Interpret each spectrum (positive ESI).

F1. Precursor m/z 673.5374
[369.2995]=6(C22H41O4+) [391.2794]=11 [409.3274]=6(C23H46NaO4+) [431.3128]=6(C25H44NaO4+) [563.5086]=7 [564.5112]=4 [673.5391]=100(precursor)
Assignment: Composition C40H74NaO6+; not identified further. Confidence 1.00. Retention 678 s.

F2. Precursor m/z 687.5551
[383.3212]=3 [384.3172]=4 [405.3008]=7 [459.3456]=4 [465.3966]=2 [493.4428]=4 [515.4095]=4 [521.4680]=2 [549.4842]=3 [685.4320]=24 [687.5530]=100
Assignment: Composition C41H76NaO6+; not identified further. Retention 722 s.

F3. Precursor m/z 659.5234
[85.1008]=1(C6H13+) [211.2064]=2(C14H27O+) [355.2865]=9 [356.2910]=2 [377.2667]=5(C21H38NaO4+) [378.2646]=2 [409.3289]=7(C23H46NaO4+) [410.3314]=2 [431.3148]=4(C25H44NaO4+) [543.4366]=1(C33H60NaO4+ (C6H12O2 lost)) [549.4831]=9(C33H66NaO4+ (C6H6O2 lost)) [550.4952]=3 [571.4666]=4 [572.4730]=3 [659.5224]=100(precursor)
Assignment: Composition C39H72NaO6+; not identified further. Confidence 1.00. Retention 621 s.

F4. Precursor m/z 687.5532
[383.3152]=15(C23H43O4+) [384.3137]=3 [405.2975]=7(C23H42NaO4+) [437.3621]=3 [439.3765]=3 [465.3920]=3 [466.3939]=4 [493.4244]=4 [550.4911]=3 [685.4349]=28 [687.5546]=100(precursor)
Assignment: Composition C41H76NaO6+; not identified further. Confidence 0.99. Retention 724 s.

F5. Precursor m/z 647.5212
[369.3003]=10(C22H41O4+) [383.3142]=8 [397.3283]=6(C22H46NaO4+) [537.4881]=9 [538.4903]=6 [539.4908]=5 [559.4691]=9(C34H64NaO4+ (C4H8O2 lost)) [645.5363]=13 [647.5211]=100(precursor)
Assignment: Composition C38H72NaO6+; not identified further. Confidence 0.96. Retention 672 s.

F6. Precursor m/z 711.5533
[408.3183]=4 [409.3296]=7 [429.2937]=8 [430.3040]=5(C25H43NaO4+•) [431.3114]=4(C25H44NaO4+) [601.5205]=6(C39H69O4+ (C4H7NaO2 lost)) [602.5217]=4 [709.5965]=4 [711.5531]=100(precursor)
Assignment: Composition C43H76NaO6+; not identified further. Confidence 0.95. Retention 647 s.

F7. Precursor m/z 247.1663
[83.0599]=5(C4H7N2+ (C8H12N4 lost)) [107.0603]=11(C6H7N2+ (C6H12N4 lost)) [124.0864]=100(C6H10N3+ (C6H9N3 lost)) [125.0889]=7 [148.0850]=31 [149.0885]=4 [165.1115]=7
Assignment: Ion formula probably C12H19N6+. Confidence 0.74. Retention 790 s.

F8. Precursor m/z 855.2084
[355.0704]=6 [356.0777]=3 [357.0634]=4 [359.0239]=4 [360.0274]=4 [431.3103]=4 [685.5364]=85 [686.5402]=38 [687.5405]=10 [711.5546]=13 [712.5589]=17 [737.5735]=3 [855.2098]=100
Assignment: Ion formula probably C42H40NaO18+. This scan alone may not settle the call. Much of the strong signal is not assigned to this ion. Retention 655 s.

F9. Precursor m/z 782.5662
[86.0971]=11(C5H12N+) [146.9807]=80 [184.0723]=67 [185.0788]=7(C7H14NaO4+) [239.2330]=4 [441.2355]=5 [577.5224]=22(C40H67NO+•) [578.5203]=11 [579.5220]=4 [587.5406]=7(C39H71O3+ (C3H11NNaO5P lost)) [598.5526]=4(C38H73NNaO2+ (C4H9O6P lost)) [599.5012]=52 [600.4996]=19 [717.6029]=4 [723.4934]=51(C39H73NaO8P+ (C3H9N lost)) [724.4959]=21 [725.5038]=5 [782.5676]=100(precursor)
Assignment: Composition C42H82NNaO8P+; not identified further. Confidence 0.97. Retention 786 s.

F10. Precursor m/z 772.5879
[146.9778]=5 [184.0726]=100 [629.5521]=7(C41H73O4+ (C2H10NO4P lost)) [633.5020]=31 [634.5036]=11 [659.5269]=8
Assignment: Likely formula C43H82NO8P ([M+H]+, ion C43H83NO8P+). Confidence 0.72. Retention 581 s.

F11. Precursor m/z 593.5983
[195.9724]=5 [263.9645]=8 [309.3299]=15 [310.3114]=100(C20H40NO+) [311.3137]=30 [327.3356]=28(C20H43N2O+) [593.5952]=8(precursor)
Assignment: Likely CCCCCCCCCCCCCCCCCC(=O)NCCNC(=O)CCCCCCCCCCCCCCCCC or a close isomer (C38H76N2O2, [M+H]+). Confidence 0.75. Retention 711 s.
Candidates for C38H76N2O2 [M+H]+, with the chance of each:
  CCCCCCCCCCCCCCCCCC(=O)NCCNC(=O)CCCCCCCCCCCCCCCCC (75%)
  something else (25%)

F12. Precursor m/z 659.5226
[71.0513]=1 [83.0859]=1(C6H11+) [95.0848]=1(C7H11+) [97.1008]=1(C7H13+) [109.0999]=1 [135.1176]=1(C10H15+) [211.2060]=2(C14H27O+) [247.2417]=1(C18H31+) [265.2534]=1(C18H33O+) [266.2596]=1 [355.2841]=13(C21H39O4+) [356.2890]=3 [377.2662]=8(C21H38NaO4+) [378.2690]=1 [381.2953]=2 [383.3145]=1 [403.2803]=1(C23H40NaO4+) [405.2978]=1(C23H42NaO4+) [409.3335]=12 [410.3356]=2 [431.3131]=3(C25H44NaO4+) [432.3167]=1 [549.4890]=12(C35H65O4+ (C4H7NaO2 lost)) [550.4899]=4 [551.4980]=1 [571.4697]=6 [572.4766]=2 [659.5219]=100(precursor)
Assignment: Ion formula probably C39H72NaO6+. Retention 629 s.

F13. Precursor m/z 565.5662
[281.2936]=21 [282.2793]=96(C18H36NO+) [283.2800]=22 [299.3040]=22 [300.3050]=5 [309.3260]=12(C20H41N2+) [310.3110]=100(C20H40NO+) [311.3147]=28 [327.3351]=13 [328.3391]=4 [565.5691]=8(precursor)
Assignment: Ion formula probably C36H73N2O2+. The call may need more than this one scan. Confidence 0.83. Retention 784 s.
Candidates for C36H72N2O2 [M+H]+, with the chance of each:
  N-[2-(hexadecanoylamino)ethyl]octadecanamide, CCCCCCCCCCCCCCCCCC(=O)NCCNC(=O)CCCCCCCCCCCCCCC (11%)
  CCCCCCCCCCCCCCCC(=O)NCCN(CC)C(=O)CCCCCCCCCCCCCCC (in silico) (5%)
  something else (84%)

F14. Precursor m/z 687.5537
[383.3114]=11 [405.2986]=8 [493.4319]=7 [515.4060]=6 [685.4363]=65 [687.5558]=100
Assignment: Composition C41H76NaO6+; not identified further. Retention 719 s.

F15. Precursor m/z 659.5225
[95.0866]=2 [109.1000]=1 [111.1200]=1 [211.2046]=2 [265.2545]=3 [355.2836]=8 [356.2863]=3 [377.2691]=8(C23H37O4+) [378.2673]=2 [381.3000]=3(C23H41O4+) [383.3203]=2 [405.2949]=1 [409.3330]=8(C25H45O4+) [410.3372]=1 [431.3123]=4(C25H44NaO4+) [549.4902]=12(C35H65O4+ (C4H7NaO2 lost)) [550.4900]=4 [571.4692]=5(C35H64NaO4+ (C4H8O2 lost)) [572.4659]=1 [659.5240]=100(precursor)
Assignment: Ion formula probably C39H72NaO6+. Retention 623 s.

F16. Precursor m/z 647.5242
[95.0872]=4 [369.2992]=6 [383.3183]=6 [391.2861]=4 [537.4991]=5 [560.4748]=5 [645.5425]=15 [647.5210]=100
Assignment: Composition C38H72NaO6+; not identified further. This scan alone may not settle the call. Retention 670 s.

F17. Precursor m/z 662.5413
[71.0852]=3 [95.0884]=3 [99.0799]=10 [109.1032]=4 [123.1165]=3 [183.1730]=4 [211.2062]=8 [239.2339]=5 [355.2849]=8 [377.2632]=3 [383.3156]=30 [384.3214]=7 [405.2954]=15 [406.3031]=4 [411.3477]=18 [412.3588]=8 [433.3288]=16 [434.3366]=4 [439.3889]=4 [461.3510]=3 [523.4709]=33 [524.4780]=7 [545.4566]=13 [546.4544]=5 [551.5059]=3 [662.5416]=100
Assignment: Small ions: 123.1165 C9H15+, 71.0852 C5H11+. Retention 726 s.

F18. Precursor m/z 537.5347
[195.9700]=2 [281.2913]=15 [282.2781]=100(C18H36NO+) [283.2817]=18 [284.2863]=4 [299.3053]=20(C18H39N2O+) [300.3094]=4 [537.5374]=4(precursor)
Assignment: Tentatively N-[2-(hexadecanoylamino)ethyl]hexadecanamide, CCCCCCCCCCCCCCCC(=O)NCCNC(=O)CCCCCCCCCCCCCCC or a related isomer (C34H68N2O2, [M+H]+). Likely class: Fatty Acyls. Confidence 0.68. Retention 715 s.
Candidates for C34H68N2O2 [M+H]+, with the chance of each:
  N-[2-(hexadecanoylamino)ethyl]hexadecanamide, CCCCCCCCCCCCCCCC(=O)NCCNC(=O)CCCCCCCCCCCCCCC (68%)
  something else (32%)

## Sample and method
Instrument: maXis
Study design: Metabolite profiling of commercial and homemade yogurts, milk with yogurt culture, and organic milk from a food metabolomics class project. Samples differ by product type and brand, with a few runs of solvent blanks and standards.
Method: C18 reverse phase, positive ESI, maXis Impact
Run type: blank
Project: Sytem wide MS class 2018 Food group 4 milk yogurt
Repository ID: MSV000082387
